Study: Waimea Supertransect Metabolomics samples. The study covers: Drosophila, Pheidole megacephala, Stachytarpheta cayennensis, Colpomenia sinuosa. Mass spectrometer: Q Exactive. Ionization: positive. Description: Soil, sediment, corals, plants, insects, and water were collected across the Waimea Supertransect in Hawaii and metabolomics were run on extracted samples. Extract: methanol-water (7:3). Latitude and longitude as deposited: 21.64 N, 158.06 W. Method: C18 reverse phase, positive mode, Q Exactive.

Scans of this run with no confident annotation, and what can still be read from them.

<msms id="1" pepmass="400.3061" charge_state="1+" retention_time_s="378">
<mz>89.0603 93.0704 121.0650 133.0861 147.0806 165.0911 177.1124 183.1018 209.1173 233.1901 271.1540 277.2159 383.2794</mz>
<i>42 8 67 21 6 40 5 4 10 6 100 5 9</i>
<ann>"" "C7H9+" "C8H9O+" "" "C10H11O+" "C10H13O2+" "" "" "C12H17O3+ (C10H25NO2 lost)" "" "C14H23O5+ (*c1ccc(OCCOCCOCCOCCO)cc1)" "" "C22H39O5+ (NH3 lost)"</ann>
</msms>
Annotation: Likely Triton X-45(n=4), CC(C)(C)CC(C)(C)c1ccc(OCCOCCOCCOCCO)cc1 (C22H38O5, [M+NH4]+). Likely class: Benzene and substituted derivatives.
Candidates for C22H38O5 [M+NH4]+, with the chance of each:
- Triton X-45(n=4), CC(C)(C)CC(C)(C)c1ccc(OCCOCCOCCOCCO)cc1 0.79
- other 0.21

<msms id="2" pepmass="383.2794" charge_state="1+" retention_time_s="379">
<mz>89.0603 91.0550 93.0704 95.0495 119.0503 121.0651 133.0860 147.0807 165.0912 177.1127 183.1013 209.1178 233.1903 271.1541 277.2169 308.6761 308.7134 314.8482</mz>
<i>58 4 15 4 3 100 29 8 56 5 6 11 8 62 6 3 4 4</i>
<ann>"" "" "C7H9+" "" "" "C8H9O+" "" "C10H11O+" "C10H13O2+" "" "C10H15O3+" "C12H17O3+ (C10H22O2 lost)" "C16H25O+ (*CCOc1ccc(C(C)(C)CC(C)(C)C)cc1)" "C14H23O5+ (*c1ccc(OCCOCCOCCOCCO)cc1)" "C18H29O2+ (*CCOCCOc1ccc(C(C)(C)CC(C)(C)C)cc1)" "" "" ""</ann>
</msms>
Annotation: Likely Triton X-45(n=4), CC(C)(C)CC(C)(C)c1ccc(OCCOCCOCCOCCO)cc1 (C22H38O5, [M+H]+). Likely class: Benzene and substituted derivatives.
Candidates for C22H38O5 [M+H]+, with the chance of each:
- Triton X-45(n=4), CC(C)(C)CC(C)(C)c1ccc(OCCOCCOCCOCCO)cc1 0.76
- other 0.24

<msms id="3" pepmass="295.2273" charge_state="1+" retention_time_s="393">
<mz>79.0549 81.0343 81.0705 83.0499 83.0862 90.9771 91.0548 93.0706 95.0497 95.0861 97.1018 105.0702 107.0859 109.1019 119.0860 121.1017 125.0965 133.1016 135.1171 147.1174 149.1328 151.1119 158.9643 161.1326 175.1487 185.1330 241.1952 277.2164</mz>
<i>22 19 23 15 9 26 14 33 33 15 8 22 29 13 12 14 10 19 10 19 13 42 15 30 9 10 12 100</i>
<ann>"C6H7+" "C5H5O+" "C6H9+" "C5H7O+" "C6H11+" "" "C7H7+" "C7H9+" "C6H7O+" "C7H11+" "C7H13+ (C11H18O3 lost)" "C8H9+ (C10H22O3 lost)" "C8H11+ (C10H20O3 lost)" "C8H13+ (C10H18O3 lost)" "C9H11+ (C9H20O3 lost)" "C9H13+ (C9H18O3 lost)" "C8H13O+ (C10H18O2 lost)" "C10H13+ (C8H18O3 lost)" "C10H15+ (C8H16O3 lost)" "C11H15+ (C7H16O3 lost)" "C11H17+ (C7H14O3 lost)" "C10H15O+ (C8H16O2 lost)" "" "C12H17+ (C6H14O3 lost)" "C13H19+ (C5H12O3 lost)" "" "C18H25+ (3 H2O lost)" "C18H29O2+ (H2O lost)"</ann>
</msms>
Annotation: A weak lead: FA 18:3;O, C18H30O3, [M+H]+.

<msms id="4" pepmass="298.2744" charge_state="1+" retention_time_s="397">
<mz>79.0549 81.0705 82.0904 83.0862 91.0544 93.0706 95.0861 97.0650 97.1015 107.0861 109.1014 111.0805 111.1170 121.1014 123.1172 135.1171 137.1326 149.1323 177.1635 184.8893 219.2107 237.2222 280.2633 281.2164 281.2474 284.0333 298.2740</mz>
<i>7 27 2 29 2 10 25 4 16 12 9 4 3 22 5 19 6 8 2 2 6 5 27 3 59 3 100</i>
<ann>"C6H7+" "C6H9+" "" "C6H11+" "" "C7H9+" "C7H11+" "C6H9O+" "C7H13+" "C8H11+ (C10H25NO2 lost)" "C8H13+ (C10H23NO2 lost)" "C7H11O+ (C11H25NO lost)" "C8H15+ (C10H21NO2 lost)" "C9H13+ (C9H23NO2 lost)" "C9H15+ (C9H21NO2 lost)" "C10H15+ (C8H21NO2 lost)" "C10H17+ (C8H19NO2 lost)" "C11H17+ (C7H19NO2 lost)" "" "" "C16H27+ (C2H9NO2 lost)" "C16H29O+ (C2H7NO lost)" "C18H34NO+ (H2O lost)" "" "C18H33O2+ (NH3 lost)" "" "precursor"</ann>
</msms>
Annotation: A weak lead: NAE 16:1, C18H35NO2, [M+H]+.

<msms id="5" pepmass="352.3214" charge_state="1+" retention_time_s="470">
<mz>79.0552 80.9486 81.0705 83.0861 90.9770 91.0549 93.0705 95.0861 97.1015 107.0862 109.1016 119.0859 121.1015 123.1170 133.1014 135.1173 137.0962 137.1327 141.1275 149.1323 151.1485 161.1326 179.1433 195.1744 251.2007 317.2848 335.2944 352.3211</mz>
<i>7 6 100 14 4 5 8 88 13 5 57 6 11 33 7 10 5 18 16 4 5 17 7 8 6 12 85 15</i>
<ann>"C6H7+" "" "C6H9+" "C6H11+" "" "C7H7+" "C7H9+" "C7H11+" "C7H13+" "C8H11+" "C8H13+" "C9H11+" "C9H13+" "C9H15+" "C10H13+" "C10H15+" "C9H13O+" "C10H17+" "C9H17O+" "C11H17+" "C11H19+" "C12H17+ (C10H25NO2 lost)" "C12H19O+ (C10H23NO lost)" "C13H23O+ (C9H19NO lost)" "C16H27O2+ (C6H15N lost)" "C22H37O+ (H2O + NH3 lost)" "C22H39O2+ (NH3 lost)" "precursor"</ann>
</msms>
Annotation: A weak lead: FA 22:3, C22H38O2, [M+NH4]+.

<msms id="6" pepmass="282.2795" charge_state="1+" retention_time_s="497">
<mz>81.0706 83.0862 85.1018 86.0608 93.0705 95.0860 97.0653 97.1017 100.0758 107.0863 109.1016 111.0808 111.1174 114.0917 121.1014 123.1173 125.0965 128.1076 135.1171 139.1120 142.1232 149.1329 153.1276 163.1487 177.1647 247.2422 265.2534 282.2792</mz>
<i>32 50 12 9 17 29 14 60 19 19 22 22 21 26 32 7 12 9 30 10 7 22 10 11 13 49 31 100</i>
<ann>"C6H9+" "C6H11+ (C12H25NO lost)" "C6H13+ (C12H23NO lost)" "C4H8NO+ (C14H28 lost)" "C7H9+ (C11H27NO lost)" "C7H11+ (C11H25NO lost)" "C6H9O+ (C12H27N lost)" "C7H13+ (C11H23NO lost)" "C5H10NO+ (C13H26 lost)" "C8H11+ (C10H25NO lost)" "C8H13+ (C10H23NO lost)" "C7H11O+ (C11H25N lost)" "C8H15+ (C10H21NO lost)" "C6H12NO+ (C12H24 lost)" "C9H13+ (C9H23NO lost)" "C9H15+ (C9H21NO lost)" "C8H13O+ (C10H23N lost)" "C7H14NO+ (C11H22 lost)" "C10H15+ (C8H21NO lost)" "C9H15O+ (C9H21N lost)" "C8H16NO+ (C10H20 lost)" "C11H17+ (C7H19NO lost)" "C10H17O+ (C8H19N lost)" "" "" "C18H31+ (H2O + NH3 lost)" "C18H33O+ (NH3 lost)" "precursor"</ann>
</msms>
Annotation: A weak lead: FA 18:1 amide, C18H35NO, [M+H]+.

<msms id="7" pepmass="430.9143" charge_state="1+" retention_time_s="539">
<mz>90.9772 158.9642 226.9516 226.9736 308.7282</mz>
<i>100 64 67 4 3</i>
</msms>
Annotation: Probably not a sample metabolite as such: salt cluster ion, C6H6O12Na7+.

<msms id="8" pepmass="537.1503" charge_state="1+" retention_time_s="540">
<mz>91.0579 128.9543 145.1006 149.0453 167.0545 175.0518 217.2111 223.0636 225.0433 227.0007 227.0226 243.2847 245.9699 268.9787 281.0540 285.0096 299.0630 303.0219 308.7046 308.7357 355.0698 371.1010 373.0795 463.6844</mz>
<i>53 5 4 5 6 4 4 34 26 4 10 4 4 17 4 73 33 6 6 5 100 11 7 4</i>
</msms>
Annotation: Likely siloxane background ion.

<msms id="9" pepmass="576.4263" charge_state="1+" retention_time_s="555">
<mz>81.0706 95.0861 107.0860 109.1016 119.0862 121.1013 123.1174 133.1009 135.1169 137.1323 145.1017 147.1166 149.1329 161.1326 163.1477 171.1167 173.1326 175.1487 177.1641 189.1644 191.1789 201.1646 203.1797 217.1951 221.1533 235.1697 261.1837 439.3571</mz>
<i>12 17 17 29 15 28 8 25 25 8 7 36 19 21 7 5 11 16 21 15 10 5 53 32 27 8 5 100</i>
<ann>"C6H9+" "C7H11+" "C8H11+" "C8H13+" "C9H11+" "C9H13+" "C9H15+" "C10H13+" "C10H15+" "C10H17+" "C11H13+" "C11H15+" "C11H17+" "C12H17+" "" "C13H15+" "C13H17+" "C13H19+" "C13H21+" "C14H21+" "" "C15H21+" "C15H23+" "C16H25+" "C14H21O2+" "C15H23O2+" "" "C30H47O2+ (C4H11NO4 lost)"</ann>
</msms>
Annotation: Tentative composition C34H58NO6+. This ion alone may not settle the call.

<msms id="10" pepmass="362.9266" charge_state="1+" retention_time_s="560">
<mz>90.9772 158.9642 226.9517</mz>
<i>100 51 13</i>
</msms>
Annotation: Probably not a sample metabolite as such: salt cluster ion, C5H5O10Na6+.

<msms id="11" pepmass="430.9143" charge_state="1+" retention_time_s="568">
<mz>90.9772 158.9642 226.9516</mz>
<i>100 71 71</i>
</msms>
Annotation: Probably not a sample metabolite as such: salt cluster ion, C6H6O12Na7+.

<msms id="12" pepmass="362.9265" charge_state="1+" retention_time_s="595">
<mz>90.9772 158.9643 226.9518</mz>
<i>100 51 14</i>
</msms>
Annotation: Probably not a sample metabolite as such: salt cluster ion, C5H5O10Na6+.

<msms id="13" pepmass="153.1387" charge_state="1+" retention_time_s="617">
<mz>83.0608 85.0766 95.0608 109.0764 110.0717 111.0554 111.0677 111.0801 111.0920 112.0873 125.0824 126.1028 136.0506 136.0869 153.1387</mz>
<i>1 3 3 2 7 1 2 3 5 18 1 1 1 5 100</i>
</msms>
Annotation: The ion is C9H17N2+. A better scan would help confirm this.

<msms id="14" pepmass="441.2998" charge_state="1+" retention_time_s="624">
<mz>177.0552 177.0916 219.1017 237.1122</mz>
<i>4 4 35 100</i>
<ann>"C10H9O3+" "" "C13H15O3+" "C13H17O4+"</ann>
</msms>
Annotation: Tentative composition C28H41O4+. The call may need more than this one scan.

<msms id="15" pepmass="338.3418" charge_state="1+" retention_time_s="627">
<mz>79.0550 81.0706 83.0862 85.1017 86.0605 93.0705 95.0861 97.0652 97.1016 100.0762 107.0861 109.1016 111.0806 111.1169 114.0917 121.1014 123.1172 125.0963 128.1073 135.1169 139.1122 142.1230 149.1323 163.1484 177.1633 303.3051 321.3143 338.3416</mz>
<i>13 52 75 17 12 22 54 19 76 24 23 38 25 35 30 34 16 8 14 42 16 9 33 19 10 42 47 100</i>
<ann>"C6H7+" "C6H9+" "C6H11+" "C6H13+" "C4H8NO+" "C7H9+" "C7H11+" "C6H9O+" "C7H13+" "C5H10NO+" "C8H11+" "C8H13+" "C7H11O+" "C8H15+" "C6H12NO+" "C9H13+" "C9H15+" "C8H13O+" "C7H14NO+" "C10H15+" "C9H15O+ (C13H29N lost)" "C8H16NO+ (C14H28 lost)" "C11H17+ (C11H27NO lost)" "C12H19+ (C10H25NO lost)" "" "C22H39+ (H2O + NH3 lost)" "" "precursor"</ann>
</msms>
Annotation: C22H44NO+; most likely C22H43NO as [M+H]+. No structure assigned. Likely class: Fatty Acyls.
